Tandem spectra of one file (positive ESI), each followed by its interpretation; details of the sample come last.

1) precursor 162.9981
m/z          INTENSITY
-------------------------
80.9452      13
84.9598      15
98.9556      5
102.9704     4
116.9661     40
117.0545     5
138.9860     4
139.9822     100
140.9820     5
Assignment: Reads as inorganic or metal-containing ion. Retention 7 s.

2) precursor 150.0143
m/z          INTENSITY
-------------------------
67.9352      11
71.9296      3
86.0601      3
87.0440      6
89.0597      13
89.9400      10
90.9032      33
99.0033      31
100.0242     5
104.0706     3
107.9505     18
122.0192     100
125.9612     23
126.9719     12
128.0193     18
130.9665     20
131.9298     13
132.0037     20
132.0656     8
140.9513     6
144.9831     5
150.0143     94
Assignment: Reads as inorganic or metal-containing ion. This scan alone may not settle the call. Retention 8 s.

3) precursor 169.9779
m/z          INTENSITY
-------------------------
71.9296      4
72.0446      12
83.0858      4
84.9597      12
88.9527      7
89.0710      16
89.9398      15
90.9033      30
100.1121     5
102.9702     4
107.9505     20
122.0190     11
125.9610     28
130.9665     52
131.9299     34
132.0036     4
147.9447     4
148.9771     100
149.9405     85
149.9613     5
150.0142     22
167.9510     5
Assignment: Reads as inorganic or metal-containing ion. Retention 9 s.

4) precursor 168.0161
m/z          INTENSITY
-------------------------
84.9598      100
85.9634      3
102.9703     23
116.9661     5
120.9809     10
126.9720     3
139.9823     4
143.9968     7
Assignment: Reads as inorganic or metal-containing ion. Retention 9 s.

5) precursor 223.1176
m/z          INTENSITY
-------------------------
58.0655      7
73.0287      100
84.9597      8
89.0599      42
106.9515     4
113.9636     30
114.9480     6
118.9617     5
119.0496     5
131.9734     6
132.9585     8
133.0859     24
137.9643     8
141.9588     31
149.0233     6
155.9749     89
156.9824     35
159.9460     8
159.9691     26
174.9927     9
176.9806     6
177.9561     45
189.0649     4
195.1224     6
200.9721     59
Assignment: C9H19O6+; most likely C9H18O6 as [M+H]+. No structure assigned. Some main peaks are unassigned, so the spectrum may be mixed. Retention 10 s.

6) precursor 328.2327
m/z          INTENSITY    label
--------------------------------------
61.8973      3
73.0287      22           C3H5O2+
89.0598      100          C4H9O2+
133.0860     52           C6H13O3+
146.9197     4
150.9280     4
177.1120     8            C8H17O4+
236.8752     4
264.8718     20
282.8830     4
283.1744     33           C12H27O7+
Assignment: [M+NH4]+ of C14H30O7; best candidate, uncertain: CCOCCOCCOCCOCCOCCOCCO. Likely class: Organooxygen compounds. Retention 13 s.
Structure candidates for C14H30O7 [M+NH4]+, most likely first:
  CCOCCOCCOCCOCCOCCOCCO (0.60)
  not listed (0.40)

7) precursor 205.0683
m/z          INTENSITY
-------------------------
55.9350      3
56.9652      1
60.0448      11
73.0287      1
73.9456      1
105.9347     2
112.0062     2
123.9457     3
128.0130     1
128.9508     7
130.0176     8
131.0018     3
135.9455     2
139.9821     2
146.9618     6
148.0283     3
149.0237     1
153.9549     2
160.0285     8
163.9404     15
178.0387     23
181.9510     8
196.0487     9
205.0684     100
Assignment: Composition C6H14NaO6+; not identified further. This scan alone may not settle the call. Retention 14 s.

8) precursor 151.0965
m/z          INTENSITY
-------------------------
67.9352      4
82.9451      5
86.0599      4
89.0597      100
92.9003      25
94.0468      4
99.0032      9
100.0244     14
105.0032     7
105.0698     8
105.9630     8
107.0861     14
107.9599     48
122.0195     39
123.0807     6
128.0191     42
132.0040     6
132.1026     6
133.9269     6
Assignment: C6H15O4+; most likely C6H14O4 as [M+H]+. No structure assigned. Some main peaks are unassigned, so the spectrum may be mixed. Retention 14 s.

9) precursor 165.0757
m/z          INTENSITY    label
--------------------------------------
55.0184      3
55.0547      7            C4H7+
57.0340      27           C3H5O+
61.0289      15           C2H5O2+
69.0338      100          C4H5O+
71.0494      9            C4H7O+
73.0286      3
80.9480      33
81.0335      9            C5H5O+
83.0493      32           C5H7O+
83.0604      10
85.0285      36           C4H5O2+
87.0439      6            C4H7O2+
91.0390      7            C3H7O3+
99.0440      25           C5H7O2+
103.0390     7            C4H7O3+
107.0492     7
107.0604     9
111.0442     22           C6H7O2+
117.0546     3
124.0869     25
128.0704     5
129.0546     21           C6H9O3+
142.9673     6
146.0813     17
147.0654     20           C6H11O4+
148.0870     24
165.0763     20           precursor
Assignment: C6H13O5+; most likely C6H12O5 as [M+H]+. No structure assigned. Likely class: Organooxygen compounds. Retention 15 s.
Structure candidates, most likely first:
  1,5-anhydro-glucitol, OCC1OCC(O)C(O)C1O as [M+H]+ (0.06)
  2-[(1R)-1,2-dihydroxyethyl]oxolane-3,4-diol, OCC(O)C1OCC(O)C1O as [M+H]+ (0.05)
  Mannitol, OCC(O)C(O)C(O)C(O)CO as [M+H-H2O]+ (0.04)
  Arabino-2-deoxyhexose, OCC1OC(O)CC(O)C1O as [M+H]+ (0.04)
  not listed (0.81)

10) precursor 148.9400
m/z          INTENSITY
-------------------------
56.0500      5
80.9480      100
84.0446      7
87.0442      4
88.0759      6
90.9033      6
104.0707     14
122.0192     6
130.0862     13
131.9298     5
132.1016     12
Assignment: No formula scored well. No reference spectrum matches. Retention 16 s.

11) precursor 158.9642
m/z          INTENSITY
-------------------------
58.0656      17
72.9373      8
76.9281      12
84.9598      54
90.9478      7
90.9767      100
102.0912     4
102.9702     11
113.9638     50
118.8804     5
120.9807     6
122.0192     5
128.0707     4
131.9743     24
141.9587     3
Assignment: Reads as inorganic or metal-containing ion. Retention 16 s.

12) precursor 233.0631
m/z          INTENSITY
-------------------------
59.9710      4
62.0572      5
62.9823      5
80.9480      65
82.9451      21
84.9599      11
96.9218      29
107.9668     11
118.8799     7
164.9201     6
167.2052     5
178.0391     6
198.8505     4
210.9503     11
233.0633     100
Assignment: Composition C7H14NaO7+; not identified further. This ion alone may not settle the call. Some main peaks are unassigned, so the spectrum may be mixed. Retention 16 s.

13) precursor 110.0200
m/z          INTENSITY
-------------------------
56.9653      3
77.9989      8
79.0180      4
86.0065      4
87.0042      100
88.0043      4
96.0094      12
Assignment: Probably not a sample metabolite as such: magnesium adduct ion, MgC2H4N3O+. Retention 17 s.

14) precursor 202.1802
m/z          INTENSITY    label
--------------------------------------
62.0604      15           C2H8NO+
80.9480      14
81.0700      2
82.9451      5
85.0648      3            C5H9O+
102.0914     43           C5H12NO+
111.0441     1
120.8783     6
123.1165     2            C9H15+
144.0630     3
146.1177     2            C7H16NO2+
197.9266     1
202.1802     100          precursor
Assignment: Likely 4-Hydroxy-1-(2-hydroxyethyl)-2,2,6,6-tetramethylpiperidine, CC1(C)CC(O)CC(C)(C)N1CCO (C11H23NO2, [M+H]+). Likely class: Piperidines. Retention 17 s.
Structure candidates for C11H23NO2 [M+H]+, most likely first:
  4-Hydroxy-1-(2-hydroxyethyl)-2,2,6,6-tetramethylpiperidine, CC1(C)CC(O)CC(C)(C)N1CCO (0.75)
  1-(2-hydroxyethyl)-2,2,5,6-tetramethylpiperidin-4-ol, CC1C(O)CC(C)(C)N(CCO)C1C (0.04)
  1-(2-hydroxyethyl)-2,2,5,5-tetramethylpiperidin-4-ol, CC1(C)CN(CCO)C(C)(C)CC1O (0.04)
  not listed (0.17)

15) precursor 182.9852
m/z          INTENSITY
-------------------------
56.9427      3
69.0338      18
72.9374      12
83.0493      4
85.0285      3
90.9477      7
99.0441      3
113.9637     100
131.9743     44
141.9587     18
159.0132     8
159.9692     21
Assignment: Reads as inorganic or metal-containing ion. Retention 17 s.

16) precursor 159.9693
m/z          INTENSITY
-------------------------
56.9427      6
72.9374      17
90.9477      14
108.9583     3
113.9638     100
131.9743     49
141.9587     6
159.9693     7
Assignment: Reads as inorganic or metal-containing ion. Retention 18 s.

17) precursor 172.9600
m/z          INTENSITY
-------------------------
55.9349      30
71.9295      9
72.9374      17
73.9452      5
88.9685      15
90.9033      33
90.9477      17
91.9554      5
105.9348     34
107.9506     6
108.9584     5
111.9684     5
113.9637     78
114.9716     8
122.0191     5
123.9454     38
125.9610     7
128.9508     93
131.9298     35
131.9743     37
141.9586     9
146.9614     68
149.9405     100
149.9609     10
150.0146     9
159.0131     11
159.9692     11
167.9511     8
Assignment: Reads as inorganic or metal-containing ion. Retention 19 s.

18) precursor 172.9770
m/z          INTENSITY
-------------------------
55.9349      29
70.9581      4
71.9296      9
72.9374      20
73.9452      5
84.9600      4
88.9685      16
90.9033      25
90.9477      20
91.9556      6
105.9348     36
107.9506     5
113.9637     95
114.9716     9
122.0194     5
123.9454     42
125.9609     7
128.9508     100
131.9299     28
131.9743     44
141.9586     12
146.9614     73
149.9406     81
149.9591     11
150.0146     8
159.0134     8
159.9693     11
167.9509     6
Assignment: Reads as inorganic or metal-containing ion. Retention 19 s.

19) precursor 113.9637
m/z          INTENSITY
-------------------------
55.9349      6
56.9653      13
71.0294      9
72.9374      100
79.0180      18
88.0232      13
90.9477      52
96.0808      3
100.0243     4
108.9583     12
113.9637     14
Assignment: Probably not a sample metabolite as such: iron adduct ion, FeC2H4NO+. Retention 19 s.

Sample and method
Source given for the study: environmental samples
Instrument: Q Exactive
Study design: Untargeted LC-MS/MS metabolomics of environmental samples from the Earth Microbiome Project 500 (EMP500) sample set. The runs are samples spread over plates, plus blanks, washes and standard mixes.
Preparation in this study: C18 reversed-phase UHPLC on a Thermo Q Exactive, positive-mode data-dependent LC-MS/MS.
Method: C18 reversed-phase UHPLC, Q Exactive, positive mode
Title: EMP 500 Metabolomics
Repository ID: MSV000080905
